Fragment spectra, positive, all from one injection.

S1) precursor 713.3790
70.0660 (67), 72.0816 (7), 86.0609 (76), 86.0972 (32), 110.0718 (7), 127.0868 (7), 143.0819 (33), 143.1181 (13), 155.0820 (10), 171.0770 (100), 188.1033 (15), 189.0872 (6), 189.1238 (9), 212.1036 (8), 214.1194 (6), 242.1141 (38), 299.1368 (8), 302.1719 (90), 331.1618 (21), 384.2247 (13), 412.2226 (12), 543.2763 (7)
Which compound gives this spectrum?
Low-mass fragments fit 171.0770 C7H11N2O3+, 155.0820 C7H11N2O2+, 143.0819 C6H11N2O2+, 110.0718 C5H8N3+, 86.0972 C5H12N+, 86.0609 C4H8NO+, 72.0816 C4H10N+, 70.0660 C4H8N+. RT = 272 s

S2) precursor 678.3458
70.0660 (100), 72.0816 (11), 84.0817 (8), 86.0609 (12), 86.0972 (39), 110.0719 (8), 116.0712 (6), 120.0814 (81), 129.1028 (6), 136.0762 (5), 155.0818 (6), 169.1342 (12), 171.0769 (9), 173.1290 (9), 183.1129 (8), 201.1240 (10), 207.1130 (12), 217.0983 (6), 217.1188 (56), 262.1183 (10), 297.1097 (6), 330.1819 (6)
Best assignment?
Low-mass fragments fit 173.1290 C8H17N2O2+, 171.0769 C7H11N2O3+, 169.1342 C9H17N2O+, 136.0762 C8H10NO+, 129.1028 C6H13N2O+, 120.0814 C8H10N+, 116.0712 C5H10NO2+, 86.0972 C5H12N+, 86.0609 C4H8NO+, 84.0817 C5H10N+, 72.0816 C4H10N+, 70.0660 C4H8N+. RT = 272 s

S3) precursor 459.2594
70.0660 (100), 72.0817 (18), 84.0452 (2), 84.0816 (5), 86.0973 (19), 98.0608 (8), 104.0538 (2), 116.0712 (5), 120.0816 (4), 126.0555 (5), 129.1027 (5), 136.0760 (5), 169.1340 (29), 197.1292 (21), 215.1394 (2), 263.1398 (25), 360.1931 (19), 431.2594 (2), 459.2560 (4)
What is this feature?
Ion formula probably C24H35N4O5+. A better scan would help confirm this. RT = 271 s.
Chance of each structure for C24H34N4O5 [M+H]+: CC(C)C(N)C(=O)N1CCCC1C(=O)N1CCCC1C(=O)NC(Cc1ccccc1)C(=O)O (in silico) (0.14); none of these (0.86)
Annotated peaks: 70.0660: C4H8N+; 72.0817: C4H10N+; 84.0816: C5H10N+; 86.0973: C5H12N+; 98.0608: C5H8NO+; 116.0712: C5H10NO2+; 120.0816: C8H10N+; 126.0555: C6H8NO2+; 129.1027: C6H13N2O+; 136.0760: C8H10NO+; 169.1340: C9H17N2O+; 197.1292: C10H17N2O2+; 263.1398: C14H19N2O3+; 360.1931: C19H26N3O4+ (loss of C5H9NO)

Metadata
MS platform: Q Exactive
Method: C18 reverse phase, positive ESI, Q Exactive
Time: 6 h
Extract: methanol-water 1:1
Run type: medium control
Treatment: chemical mixture added
Study: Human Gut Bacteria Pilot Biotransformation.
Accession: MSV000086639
